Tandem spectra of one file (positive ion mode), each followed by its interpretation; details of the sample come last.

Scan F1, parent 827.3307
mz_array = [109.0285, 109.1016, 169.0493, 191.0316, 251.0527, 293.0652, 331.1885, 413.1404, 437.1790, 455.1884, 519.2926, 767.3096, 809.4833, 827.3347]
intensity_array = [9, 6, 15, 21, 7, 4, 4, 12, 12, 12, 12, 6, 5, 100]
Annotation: Best ion formula, uncertain: C37H56NaO19+. Retention time: 8.3 min.
Annotated peaks: 827.3347 = C37H56NaO19+ (precursor) | 767.3096 = C35H52NaO17+ loss of C2H4O2 | 519.2926 = C27H44NaO8+ | 455.1884 = C20H32NaO10+ | 437.1790 = C20H30NaO9+ | 331.1885 = C18H28NaO4+ | 293.0652 = C14H13O7+ | 251.0527 = C10H12NaO6+ | 191.0316 = C8H8NaO4+ | 169.0493 = C8H9O4+ | 109.1016 = C8H13+ | 109.0285 = C6H5O2+

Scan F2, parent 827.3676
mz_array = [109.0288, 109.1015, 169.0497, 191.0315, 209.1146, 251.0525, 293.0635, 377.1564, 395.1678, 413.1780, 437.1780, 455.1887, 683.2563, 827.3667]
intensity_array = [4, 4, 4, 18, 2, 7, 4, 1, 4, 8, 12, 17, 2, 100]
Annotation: C38H60NaO18+; most likely C38H60O18 as [M+Na]+. No structure assigned. Retention time: 8.4 min.
Annotated peaks: 827.3667 = C38H60NaO18+ (precursor) | 455.1887 = C20H32NaO10+ | 437.1780 = C20H30NaO9+ | 413.1780 = C18H30NaO9+ | 395.1678 = C18H28NaO8+ | 377.1564 = C18H26NaO7+ | 293.0635 = C12H14NaO7+ | 251.0525 = C10H12NaO6+ | 209.1146 = C10H18NaO3+ | 191.0315 = C8H8NaO4+ | 169.0497 = C8H9O4+ | 109.1015 = C8H13+ | 109.0288 = C6H5O2+

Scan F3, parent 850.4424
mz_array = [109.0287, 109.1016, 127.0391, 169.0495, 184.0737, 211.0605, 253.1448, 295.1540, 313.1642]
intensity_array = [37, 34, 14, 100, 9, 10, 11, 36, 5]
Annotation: C40H68NO18+; most likely C40H64O18 as [M+NH4]+. No structure assigned. Retention time: 8.5 min.
Annotated peaks: 313.1642 = C16H25O6+ | 295.1540 = C16H23O5+ | 211.0605 = C10H11O5+ | 169.0495 = C8H9O4+ | 127.0391 = C6H7O3+ | 109.1016 = C8H13+ | 109.0287 = C6H5O2+

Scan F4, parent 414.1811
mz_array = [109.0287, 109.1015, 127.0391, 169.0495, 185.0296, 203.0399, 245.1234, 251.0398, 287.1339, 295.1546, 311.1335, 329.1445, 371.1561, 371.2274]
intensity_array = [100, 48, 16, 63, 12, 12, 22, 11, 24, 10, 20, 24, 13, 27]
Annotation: By mass alone: 127.0391 C6H7O3+, 109.1015 C8H13+, 109.0287 C6H5O2+. Formula: undetermined. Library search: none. Retention time: 8.5 min.

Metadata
Organism listed for the study: Viridiplantae
Instrument: Orbitrap Fusion
Study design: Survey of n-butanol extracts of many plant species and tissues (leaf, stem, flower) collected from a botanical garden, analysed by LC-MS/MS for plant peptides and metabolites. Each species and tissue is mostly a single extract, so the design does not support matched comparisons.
Setting: botanical garden, adult live plants
Data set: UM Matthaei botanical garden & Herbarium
Tags: Plant peptides
